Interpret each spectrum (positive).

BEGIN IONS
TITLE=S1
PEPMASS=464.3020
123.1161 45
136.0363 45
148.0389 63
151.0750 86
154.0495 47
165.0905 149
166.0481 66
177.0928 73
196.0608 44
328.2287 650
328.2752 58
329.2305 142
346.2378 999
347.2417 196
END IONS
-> Tentative composition C26H42NO6+. This scan alone may not settle the call. Estimated probability 0.77. Retention time: 494 s.
Structure candidates for C26H41NO6 [M+H]+, most likely first: CCCCCCCCCCOc1ccc(NC=C(C(=O)OCC)C(=O)OCC)cc1OCC 11%; not listed 89%
Fragment ions: 346.2378: C21H32NO3+; 328.2287: C21H30NO2+; 196.0608: C9H10NO4+; 165.0905: C10H13O2+; 154.0495: C7H8NO3+; 151.0750: C9H11O2+; 148.0389: C8H6NO2+; 123.1161: C9H15+

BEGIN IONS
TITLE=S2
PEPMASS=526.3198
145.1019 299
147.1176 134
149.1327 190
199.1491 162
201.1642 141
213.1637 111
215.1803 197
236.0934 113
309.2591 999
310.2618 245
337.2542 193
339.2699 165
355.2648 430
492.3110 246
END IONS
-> Small ions: 149.1327 C11H17+, 147.1176 C11H15+, 145.1019 C11H13+. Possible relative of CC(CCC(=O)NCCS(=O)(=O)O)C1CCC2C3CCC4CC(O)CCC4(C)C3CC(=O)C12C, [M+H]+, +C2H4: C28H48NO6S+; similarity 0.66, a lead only. Retention time: 498 s.

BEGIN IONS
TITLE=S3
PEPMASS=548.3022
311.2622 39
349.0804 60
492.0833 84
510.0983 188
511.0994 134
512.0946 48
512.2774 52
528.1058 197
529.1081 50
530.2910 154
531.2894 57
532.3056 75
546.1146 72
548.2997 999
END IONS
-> Neutral losses: H2O to 530.2910, 2 H2O to 512.2774. Retention time: 498 s.

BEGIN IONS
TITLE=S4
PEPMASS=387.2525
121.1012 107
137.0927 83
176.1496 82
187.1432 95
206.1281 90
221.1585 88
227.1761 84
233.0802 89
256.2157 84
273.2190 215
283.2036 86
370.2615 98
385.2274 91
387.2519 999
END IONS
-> Tentative composition C24H35O4+. This scan alone may not settle the call. Retention time: 498 s.

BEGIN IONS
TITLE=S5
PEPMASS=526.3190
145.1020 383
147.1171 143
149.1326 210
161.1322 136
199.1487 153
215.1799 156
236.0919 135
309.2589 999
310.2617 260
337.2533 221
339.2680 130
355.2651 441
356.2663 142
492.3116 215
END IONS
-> Small ions: 161.1322 C12H17+, 149.1326 C11H17+, 147.1171 C11H15+, 145.1020 C11H13+. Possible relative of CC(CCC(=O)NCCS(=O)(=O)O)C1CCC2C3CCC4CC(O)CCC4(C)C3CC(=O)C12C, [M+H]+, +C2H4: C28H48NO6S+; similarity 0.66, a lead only. Retention time: 499 s.

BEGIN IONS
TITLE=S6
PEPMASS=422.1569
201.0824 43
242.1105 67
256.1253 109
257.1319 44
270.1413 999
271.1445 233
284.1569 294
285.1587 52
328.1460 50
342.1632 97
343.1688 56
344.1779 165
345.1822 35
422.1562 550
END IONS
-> Tentatively CC(C)c1nc(N(C)S(C)(=O)=O)nc(-c2ccc(F)cc2)c1C=CC1OCCO1 or a related isomer (C20H24FN3O4S, [M+H]+). Estimated probability 0.52. Retention time: 507 s.
Fragment ions: 422.1562: precursor; 344.1779: C19H23FN3O2+ (loss of CH2O2S); 242.1105: C11H17FN3S+; 201.0824: C12H10FN2+

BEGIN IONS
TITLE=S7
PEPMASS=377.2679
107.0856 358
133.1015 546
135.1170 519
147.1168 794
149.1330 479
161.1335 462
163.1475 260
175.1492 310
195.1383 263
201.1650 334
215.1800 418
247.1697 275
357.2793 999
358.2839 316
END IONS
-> Tentative composition C23H37O4+. Estimated probability 0.79. Retention time: 511 s.
Fragment ions: 247.1697: C16H23O2+; 215.1800: C16H23+; 201.1650: C15H21+; 195.1383: C12H19O2+; 175.1492: C13H19+; 163.1475: C12H19+; 149.1330: C11H17+; 147.1168: C11H15+; 135.1170: C10H15+; 133.1015: C10H13+; 107.0856: C8H11+

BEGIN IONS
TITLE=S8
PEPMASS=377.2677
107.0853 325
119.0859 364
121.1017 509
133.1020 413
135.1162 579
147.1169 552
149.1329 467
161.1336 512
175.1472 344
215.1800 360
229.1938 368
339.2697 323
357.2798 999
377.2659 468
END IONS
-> Tentative composition C23H37O4+. Estimated probability 0.79. Retention time: 512 s.
Fragment ions: 377.2659: precursor; 229.1938: C17H25+; 215.1800: C16H23+; 175.1472: C13H19+; 149.1329: C11H17+; 147.1169: C11H15+; 135.1162: C10H15+; 133.1020: C10H13+; 121.1017: C9H13+; 119.0859: C9H11+; 107.0853: C8H11+

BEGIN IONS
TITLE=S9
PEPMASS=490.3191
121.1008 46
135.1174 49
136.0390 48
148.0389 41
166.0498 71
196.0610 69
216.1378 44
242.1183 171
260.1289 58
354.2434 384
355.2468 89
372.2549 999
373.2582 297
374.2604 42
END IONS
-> Likely formula C28H43NO6 ([M+H]+, ion C28H44NO6+). Estimated probability 0.81. Retention time: 514 s.
Fragment ions: 372.2549: C23H34NO3+; 354.2434: C23H32NO2+; 260.1289: C15H18NO3+; 242.1183: C15H16NO2+; 216.1378: C14H18NO+; 196.0610: C9H10NO4+; 166.0498: C8H8NO3+; 148.0389: C8H6NO2+; 136.0390: C7H6NO2+; 135.1174: C10H15+; 121.1008: C9H13+

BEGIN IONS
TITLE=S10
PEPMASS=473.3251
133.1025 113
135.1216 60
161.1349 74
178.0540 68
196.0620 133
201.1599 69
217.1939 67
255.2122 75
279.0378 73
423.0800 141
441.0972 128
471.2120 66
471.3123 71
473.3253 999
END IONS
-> Ion formula C27H46NaO5+; adduct and structure open. Another ion of the same compound would help confirm this. Retention time: 514 s.

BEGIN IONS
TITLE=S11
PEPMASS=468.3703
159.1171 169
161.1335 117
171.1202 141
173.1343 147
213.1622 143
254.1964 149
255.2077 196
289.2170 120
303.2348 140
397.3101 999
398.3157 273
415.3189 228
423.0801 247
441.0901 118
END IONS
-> Tentatively trihydroxycholestanoic acid, CC(CCCC(C)C1CCC2C3C(O)CC4CC(O)CCC4(C)C3CC(O)C12C)C(=O)O or a related isomer (C27H46O5, [M+NH4]+). Retention time: 514 s.

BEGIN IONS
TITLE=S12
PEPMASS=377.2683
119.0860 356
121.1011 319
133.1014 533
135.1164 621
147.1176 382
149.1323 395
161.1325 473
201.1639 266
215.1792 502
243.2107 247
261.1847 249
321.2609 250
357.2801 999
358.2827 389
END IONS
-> Tentative composition C23H37O4+. Estimated probability 0.79. Retention time: 516 s.
Fragment ions: 261.1847: C17H25O2+; 243.2107: C18H27+; 215.1792: C16H23+; 201.1639: C15H21+; 161.1325: C12H17+; 149.1323: C11H17+; 147.1176: C11H15+; 135.1164: C10H15+; 133.1014: C10H13+; 121.1011: C9H13+; 119.0860: C9H11+

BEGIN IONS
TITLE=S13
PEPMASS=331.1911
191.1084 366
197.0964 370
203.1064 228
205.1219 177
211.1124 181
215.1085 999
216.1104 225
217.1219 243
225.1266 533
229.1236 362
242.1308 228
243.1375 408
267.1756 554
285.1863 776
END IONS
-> Tentatively Carnosol, CC(C)c1cc2c(c(O)c1O)C13CCCC(C)(C)C1CC2OC3=O (C20H26O4, [M+H]+). Estimated probability 0.62. Retention time: 516 s.
Structure candidates for C20H26O4 [M+H]+, most likely first: Carnosol, CC(C)c1cc2c(c(O)c1O)C13CCCC(C)(C)C1CC2OC3=O 62%; CC(C)c1cc2c(c(O)c1O)C1C3CCC(C)(C)C1CC2OC3=O 5%; CC(C)c1cc(O)c2c(c1O)C1CC3C(C)(C)CCCC23C(=O)O1 4%; CC(C)C1=CC(=O)C2=C(CCC3C(C)(C)CCCC23C(=O)O)C1=O 3%; not listed 26%
Fragment ions: 285.1863: C19H25O2+ (loss of CH2O2); 267.1756: C19H23O+ (loss of CH2O2 + H2O); 243.1375: C16H19O2+ (loss of C4H8O2); 242.1308: C16H18O2+•; 229.1236: C15H17O2+; 225.1266: C16H17O+; 217.1219: C14H17O2+; 211.1124: C15H15O+; 205.1219: C13H17O2+; 203.1064: C13H15O2+; 197.0964: C14H13O+

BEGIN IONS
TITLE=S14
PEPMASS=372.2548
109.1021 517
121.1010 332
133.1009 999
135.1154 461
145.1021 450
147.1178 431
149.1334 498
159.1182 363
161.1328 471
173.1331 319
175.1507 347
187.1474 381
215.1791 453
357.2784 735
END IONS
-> Small ions: 173.1331 C13H17+, 161.1328 C12H17+, 149.1334 C11H17+, 147.1178 C11H15+, 145.1021 C11H13+, 133.1009 C10H13+, 121.1010 C9H13+, 109.1021 C8H13+. Retention time: 517 s.

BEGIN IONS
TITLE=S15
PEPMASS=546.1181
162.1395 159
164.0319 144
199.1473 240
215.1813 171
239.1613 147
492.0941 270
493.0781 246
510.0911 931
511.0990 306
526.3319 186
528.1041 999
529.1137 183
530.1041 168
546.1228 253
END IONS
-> Neutral losses: H2O to 528.1041. Retention time: 519 s.

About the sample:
Organism or sample type: Homo sapiens
Mass spectrometer: maXis
Study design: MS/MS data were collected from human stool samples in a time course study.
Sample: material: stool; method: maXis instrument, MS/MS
Title: Human Stool Study from Human Stool
